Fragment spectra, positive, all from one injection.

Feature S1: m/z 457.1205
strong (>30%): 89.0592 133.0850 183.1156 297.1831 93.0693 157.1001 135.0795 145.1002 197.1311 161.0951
Small ions: 157.1001 C12H13+, 145.1002 C11H13+, 135.0795 C9H11O+, 133.0850 C6H13O3+, 93.0693 C7H9+, 89.0592 C4H9O2+. Possible markers: 133.0850 (polyethylene glycol unit), 89.0592 (polyethylene glycol unit). Formula candidates: C22H21N2O9+ (90% of fragment height). Elutes at 567 s.

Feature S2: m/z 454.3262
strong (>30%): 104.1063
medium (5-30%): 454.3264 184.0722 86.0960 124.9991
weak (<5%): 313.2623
Probably LPC O-14:0, C22H48NO6P, as [M+H]+. (p = 0.79). Elutes at 574 s.
Annotated peaks: 86.0960 C5H12N+ | 104.1063 C5H14NO+ | 124.9991 C2H6O4P+ | 184.0722 C5H15NO4P+ | 454.3264 C22H49NO6P+ (precursor)

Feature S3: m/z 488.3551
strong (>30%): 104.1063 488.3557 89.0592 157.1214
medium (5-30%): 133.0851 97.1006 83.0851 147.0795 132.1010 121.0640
Composition C26H50NO7+; not identified further. Likely class: Phenol ethers. A better scan would help confirm this. (p = 0.97). Elutes at 567 s.
Annotated peaks: 83.0851 C6H11+ | 97.1006 C7H13+ | 121.0640 C8H9O+ | 147.0795 C10H11O+ | 157.1214 C9H17O2+ | 488.3557 C26H50NO7+ (precursor)

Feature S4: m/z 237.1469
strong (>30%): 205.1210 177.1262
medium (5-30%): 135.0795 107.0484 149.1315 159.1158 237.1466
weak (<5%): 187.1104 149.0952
Likely formula C14H20O3 ([M+H]+, ion C14H21O3+). (p = 0.89). Elutes at 534 s.
Annotated peaks: 107.0484 C7H7O+ (loss of C7H14O2) | 135.0795 C9H11O+ (loss of C5H10O2) | 149.0952 C10H13O+ (loss of C4H8O2) | 149.1315 C11H17+ (loss of C3H4O3) | 159.1158 C12H15+ (loss of C2H6O3) | 177.1262 C12H17O+ (loss of C2H4O2) | 187.1104 C13H15O+ (loss of CH6O2) | 205.1210 C13H17O2+ (loss of CH4O) | 237.1466 C14H21O3+ (precursor)

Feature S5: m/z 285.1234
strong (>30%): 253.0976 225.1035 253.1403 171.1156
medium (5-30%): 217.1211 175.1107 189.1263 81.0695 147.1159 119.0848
Tentative composition C15H22ClO3+. (p = 0.64). Elutes at 569 s.
Annotated peaks: 81.0695 C6H9+ | 119.0848 C9H11+ (loss of C6H11ClO3) | 147.1159 C11H15+ (loss of C4H7ClO3) | 171.1156 C13H15+ (loss of C2H7ClO3) | 175.1107 C12H15O+ (loss of C3H7ClO2) | 189.1263 C13H17O+ (loss of C2H5ClO2) | 217.1211 C14H17O2+ (loss of CH5ClO) | 225.1035 C13H18ClO+ (loss of C2H4O2) | 253.0976 C14H18ClO2+ (loss of CH4O)

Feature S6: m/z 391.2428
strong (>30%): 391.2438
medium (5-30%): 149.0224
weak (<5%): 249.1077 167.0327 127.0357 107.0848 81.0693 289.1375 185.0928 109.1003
Tentative composition C21H36NaO5+. (p = 0.72). Elutes at 536 s.
Annotated peaks: 81.0693 C6H9+ | 107.0848 C8H11+ | 109.1003 C8H13+ | 127.0357 C4H8NaO3+ | 149.0224 C8H5O3+ | 167.0327 C8H7O4+ | 185.0928 C11H14NaO+ | 249.1077 C12H18NaO4+ (loss of C9H18O) | 391.2438 C21H36NaO5+ (precursor)

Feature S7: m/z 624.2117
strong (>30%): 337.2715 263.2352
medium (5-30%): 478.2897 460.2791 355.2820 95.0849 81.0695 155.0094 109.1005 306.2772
Small ions: 109.1005 C8H13+, 95.0849 C7H11+, 81.0695 C6H9+. Elutes at 569 s.

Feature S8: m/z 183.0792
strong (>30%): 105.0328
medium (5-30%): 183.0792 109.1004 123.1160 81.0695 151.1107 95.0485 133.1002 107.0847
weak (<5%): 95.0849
[M+H]+ of C13H10O, probably Benzophenone, O=C(c1ccccc1)c1ccccc1. Likely class: Benzene and substituted derivatives. (p = 0.83). Elutes at 566 s.
Annotated peaks: 95.0485 C6H7O+ (loss of C7H4) | 105.0328 C7H5O+ benzoyl | 183.0792 C13H11O+ (precursor)
Candidates for C13H10O [M+H]+, with the chance of each: Benzophenone, O=C(c1ccccc1)c1ccccc1 (83%) | not listed (17%)

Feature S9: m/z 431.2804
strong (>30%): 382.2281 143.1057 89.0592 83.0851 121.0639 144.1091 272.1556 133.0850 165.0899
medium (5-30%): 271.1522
Likely formula C22H36O7 ([M+NH4]+, ion C22H40NO7+). The selected precursor is its M+1 isotope peak. (p = 0.81). Elutes at 533 s.

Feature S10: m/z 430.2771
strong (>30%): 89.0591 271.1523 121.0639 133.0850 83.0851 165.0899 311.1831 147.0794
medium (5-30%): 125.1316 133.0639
Likely formula C22H36O7 ([M+NH4]+, ion C22H40NO7+). (p = 0.87). Elutes at 531 s.
Annotated peaks: 83.0851 C6H11+ | 89.0591 C4H9O2+ | 121.0639 C8H9O+ | 125.1316 C9H17+ | 133.0639 C9H9O+ | 133.0850 C6H13O3+ | 147.0794 C10H11O+ | 165.0899 C10H13O2+ | 271.1523 C14H23O5+ (loss of C8H17NO2) | 311.1831 C17H27O5+ (loss of C5H13NO2)

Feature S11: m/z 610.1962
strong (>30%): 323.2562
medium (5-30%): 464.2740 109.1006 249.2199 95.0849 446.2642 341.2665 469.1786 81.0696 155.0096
Losses from the precursor: C2H8NO4P to 469.1786. Small ions: 109.1006 C8H13+, 95.0849 C7H11+, 81.0696 C6H9+. Elutes at 551 s.

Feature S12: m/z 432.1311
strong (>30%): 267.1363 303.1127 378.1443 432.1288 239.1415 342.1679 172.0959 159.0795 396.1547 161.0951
Tentative composition C20H28Cl2NO5+. (p = 0.81). Elutes at 573 s.
Annotated peaks: 159.0795 C11H11O+ | 161.0951 C11H13O+ | 172.0959 C8H14NO3+ | 239.1415 C17H19O+ (loss of C3H9Cl2NO4) | 267.1363 C18H19O2+ (loss of C2H9Cl2NO3) | 303.1127 C18H20ClO2+ (loss of C2H8ClNO3) | 378.1443 C20H25ClNO4+ (loss of H3ClO) | 396.1547 C20H27ClNO5+ (loss of HCl) | 432.1288 C20H28Cl2NO5+ (precursor)

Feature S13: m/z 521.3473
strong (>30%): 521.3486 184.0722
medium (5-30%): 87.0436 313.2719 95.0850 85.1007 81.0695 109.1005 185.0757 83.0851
Small ions: 109.1005 C8H13+, 95.0850 C7H11+, 87.0436 C4H7O2+, 85.1007 C6H13+, 83.0851 C6H11+, 81.0695 C6H9+. Elutes at 584 s.

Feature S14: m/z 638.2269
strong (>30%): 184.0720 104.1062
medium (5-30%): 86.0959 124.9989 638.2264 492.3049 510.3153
Small ions: 104.1062 C5H14NO+, 86.0959 C5H12N+. Possible markers: 104.1062 (choline). Elutes at 532 s.

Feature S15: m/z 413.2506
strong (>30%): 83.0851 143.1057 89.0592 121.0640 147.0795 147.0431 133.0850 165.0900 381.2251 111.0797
Likely formula C22H36O7 ([M+H]+, ion C22H37O7+). (p = 0.82). Elutes at 535 s.
Annotated peaks: 83.0851 C6H11+ | 89.0592 C4H9O2+ | 111.0797 C7H11O+ | 121.0640 C8H9O+ | 133.0850 C6H13O3+ | 143.1057 C8H15O2+ | 147.0431 C9H7O2+ | 147.0795 C10H11O+ | 165.0900 C10H13O2+ | 381.2251 C21H33O6+ (loss of CH4O)

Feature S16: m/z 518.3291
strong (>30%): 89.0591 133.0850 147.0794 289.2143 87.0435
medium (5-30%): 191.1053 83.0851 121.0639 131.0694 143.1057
Tentative composition C26H48NO9+. (p = 0.68). Elutes at 539 s.
Annotated peaks: 83.0851 C6H11+ | 87.0435 C4H7O2+ | 89.0591 C4H9O2+ | 121.0639 C8H9O+ | 131.0694 C6H11O3+ | 133.0850 C6H13O3+ | 143.1057 C8H15O2+ | 147.0794 C10H11O+ | 191.1053 C12H15O2+

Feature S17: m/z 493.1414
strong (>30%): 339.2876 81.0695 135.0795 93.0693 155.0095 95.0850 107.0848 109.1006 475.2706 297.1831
Small ions: 135.0795 C9H11O+, 109.1006 C8H13+, 107.0848 C8H11+, 95.0850 C7H11+, 93.0693 C7H9+, 81.0695 C6H9+. Elutes at 570 s.

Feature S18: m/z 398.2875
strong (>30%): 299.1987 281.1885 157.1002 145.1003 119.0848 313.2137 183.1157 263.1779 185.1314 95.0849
Tentative composition C22H40NO5+. (p = 0.87). Elutes at 554 s.
Annotated peaks: 95.0849 C7H11+ | 119.0848 C9H11+ | 145.1003 C11H13+ | 157.1002 C12H13+ | 183.1157 C14H15+ | 185.1314 C14H17+ | 281.1885 C20H25O+ (loss of C2H15NO4) | 299.1987 C20H27O2+ (loss of C2H13NO3) | 313.2137 C21H29O2+ (loss of CH11NO3)

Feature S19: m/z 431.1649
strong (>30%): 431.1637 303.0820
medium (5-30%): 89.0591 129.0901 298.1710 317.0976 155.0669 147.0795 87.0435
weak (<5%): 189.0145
Likely formula C21H28O8 ([M+Na]+, ion C21H28NaO8+). (p = 0.86). Elutes at 568 s.
Annotated peaks: 87.0435 C4H7O2+ | 89.0591 C4H9O2+ | 129.0901 C7H13O2+ | 147.0795 C10H11O+ | 155.0669 C6H12NaO3+ | 189.0145 C8H6NaO4+ | 303.0820 C14H16NaO6+ (loss of C7H12O2) | 317.0976 C15H18NaO6+ (loss of C6H10O2) | 431.1637 C21H28NaO8+ (precursor)

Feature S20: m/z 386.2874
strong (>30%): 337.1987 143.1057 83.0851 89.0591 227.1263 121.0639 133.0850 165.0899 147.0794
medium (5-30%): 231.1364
Likely formula C21H36O5 ([M+NH4]+, ion C21H40NO5+). (p = 0.99). Elutes at 526 s.
Annotated peaks: 83.0851 C6H11+ | 121.0639 C8H9O+ | 143.1057 C8H15O2+ | 147.0794 C10H11O+ | 165.0899 C10H13O2+ | 227.1263 C12H19O4+ (loss of C9H21NO)

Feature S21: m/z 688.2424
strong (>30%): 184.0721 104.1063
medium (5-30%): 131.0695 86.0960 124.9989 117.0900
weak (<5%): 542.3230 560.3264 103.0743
Small ions: 131.0695 C6H11O3+, 117.0900 C6H13O2+, 104.1063 C5H14NO+, 86.0960 C5H12N+. Possible markers: 104.1063 (choline). Formula candidates: C34H39N3NaO11+ (92% of fragment height). Elutes at 560 s.

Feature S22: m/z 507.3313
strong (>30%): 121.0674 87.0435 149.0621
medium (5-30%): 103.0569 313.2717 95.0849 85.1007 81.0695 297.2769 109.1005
Small ions: 109.1005 C8H13+, 95.0849 C7H11+, 87.0435 C4H7O2+, 85.1007 C6H13+, 81.0695 C6H9+. Formula candidates: C26H51O7S+ (86% of fragment height). Elutes at 581 s.

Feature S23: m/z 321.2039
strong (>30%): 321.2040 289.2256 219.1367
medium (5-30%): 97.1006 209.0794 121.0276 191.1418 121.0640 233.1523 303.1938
Composition C19H29O4+; not identified further. (p = 0.99). Elutes at 587 s.
Annotated peaks: 97.1006 C7H13+ | 121.0276 C7H5O2+ | 121.0640 C8H9O+ | 191.1418 C13H19O+ (loss of C6H10O3) | 209.0794 C11H13O4+ (loss of C8H16) | 219.1367 C14H19O2+ (loss of C5H10O2) | 233.1523 C15H21O2+ (loss of C4H8O2) | 303.1938 C19H27O3+ (loss of H2O) | 321.2040 C19H29O4+ (precursor)

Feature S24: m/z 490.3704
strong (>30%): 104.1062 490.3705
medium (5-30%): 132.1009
Likely LDGCC 16:0, CCCCCCCCCCCCCCCC(=O)OCC(O)COC(OCC[N+](C)(C)C)C(=O)[O-] or a close isomer (C26H51NO7, [M+H]+). (p = 0.84). Elutes at 583 s.
Annotated peaks: 104.1062 C5H14NO+ | 132.1009 C6H14NO2+ | 490.3705 C26H52NO7+ (precursor)
Candidates for C26H51NO7 [M+H]+, with the chance of each: LDGCC 16:0, CCCCCCCCCCCCCCCC(=O)OCC(O)COC(OCC[N+](C)(C)C)C(=O)[O-] (84%) | not listed (16%)

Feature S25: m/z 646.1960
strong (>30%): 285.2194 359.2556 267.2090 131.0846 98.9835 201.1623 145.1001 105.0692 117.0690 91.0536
Small ions: 145.1001 C11H13+, 131.0846 C10H11+, 117.0690 C9H9+, 105.0692 C8H9+, 91.0536 C7H7+. Possible markers: 91.0536 (benzyl or tropylium). Elutes at 557 s.

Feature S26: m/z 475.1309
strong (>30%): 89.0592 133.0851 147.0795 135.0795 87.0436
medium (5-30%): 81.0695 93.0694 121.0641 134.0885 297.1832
Small ions: 135.0795 C9H11O+, 133.0851 C6H13O3+, 121.0641 C8H9O+, 93.0694 C7H9+, 89.0592 C4H9O2+, 87.0436 C4H7O2+, 81.0695 C6H9+. Possible markers: 133.0851 (polyethylene glycol unit), 89.0592 (polyethylene glycol unit). Elutes at 569 s.

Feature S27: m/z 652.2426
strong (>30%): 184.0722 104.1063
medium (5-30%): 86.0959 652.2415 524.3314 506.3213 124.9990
Small ions: 104.1063 C5H14NO+, 86.0959 C5H12N+. Possible markers: 104.1063 (choline). Elutes at 562 s.

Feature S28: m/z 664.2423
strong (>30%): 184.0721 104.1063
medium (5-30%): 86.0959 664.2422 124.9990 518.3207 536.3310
Small ions: 104.1063 C5H14NO+, 86.0959 C5H12N+. Possible markers: 104.1063 (choline). Elutes at 559 s.

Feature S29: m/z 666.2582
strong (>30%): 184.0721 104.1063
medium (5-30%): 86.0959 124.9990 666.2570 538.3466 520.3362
Small ions: 104.1063 C5H14NO+, 86.0959 C5H12N+. Possible markers: 104.1063 (choline). Elutes at 575 s.

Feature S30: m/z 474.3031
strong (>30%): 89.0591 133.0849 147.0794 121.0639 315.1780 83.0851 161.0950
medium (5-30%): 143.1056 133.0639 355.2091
Formula candidates: C24H44NO8+ (91% of fragment height). The first would be C24H40O8 as [M+NH4]+. If C24H44NO8+: fragments: 355.2091 C19H31O6+, 315.1780 C16H27O6+, 161.0950 C11H13O+, 147.0794 C10H11O+, 143.1056 C8H15O2+, 133.0849 C6H13O3+, 133.0639 C9H9O+, 121.0639 C8H9O+, 89.0591 C4H9O2+, 83.0851 C6H11+. Elutes at 533 s.

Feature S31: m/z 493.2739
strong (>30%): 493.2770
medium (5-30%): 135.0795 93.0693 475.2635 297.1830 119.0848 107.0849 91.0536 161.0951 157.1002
Losses from the precursor: H2O to 475.2635. Small ions: 157.1002 C12H13+, 135.0795 C9H11O+, 119.0848 C9H11+, 107.0849 C8H11+, 93.0693 C7H9+, 91.0536 C7H7+. Possible markers: 91.0536 (benzyl or tropylium). Formula candidates: C31H41O3S+ (100% of fragment height); C22H41N2O10+ (96% of fragment height). Elutes at 563 s.

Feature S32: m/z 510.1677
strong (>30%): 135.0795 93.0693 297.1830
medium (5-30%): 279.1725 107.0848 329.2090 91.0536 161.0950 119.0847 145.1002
Small ions: 145.1002 C11H13+, 135.0795 C9H11O+, 119.0847 C9H11+, 107.0848 C8H11+, 93.0693 C7H9+, 91.0536 C7H7+. Possible markers: 91.0536 (benzyl or tropylium). Elutes at 565 s.

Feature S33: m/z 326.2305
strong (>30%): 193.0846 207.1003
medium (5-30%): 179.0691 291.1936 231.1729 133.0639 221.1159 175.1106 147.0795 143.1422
Likely formula C18H28O4 ([M+NH4]+, ion C18H32NO4+). Some main peaks are unassigned, so the spectrum may be mixed. Elutes at 578 s.

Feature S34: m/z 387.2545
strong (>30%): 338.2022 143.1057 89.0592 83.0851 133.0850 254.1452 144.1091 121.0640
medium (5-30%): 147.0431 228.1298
Small ions: 143.1057 C8H15O2+, 133.0850 C6H13O3+, 121.0640 C8H9O+, 89.0592 C4H9O2+, 83.0851 C6H11+. Possible markers: 133.0850 (polyethylene glycol unit), 89.0592 (polyethylene glycol unit). Elutes at 531 s.

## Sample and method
Source given for the study: environmental samples
MS platform: Q Exactive
Study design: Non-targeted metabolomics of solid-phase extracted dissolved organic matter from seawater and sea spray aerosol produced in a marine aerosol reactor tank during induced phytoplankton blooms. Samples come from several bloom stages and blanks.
Preparation in this study: PPL solid-phase extraction of seawater and aerosol samples, methanol elution, LC-MS on Q Exactive.
Extract: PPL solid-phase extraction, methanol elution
Material: seawater dissolved organic matter
Time: bloom 3
Study: IIN - MART2018 Sea Spray Aerosol
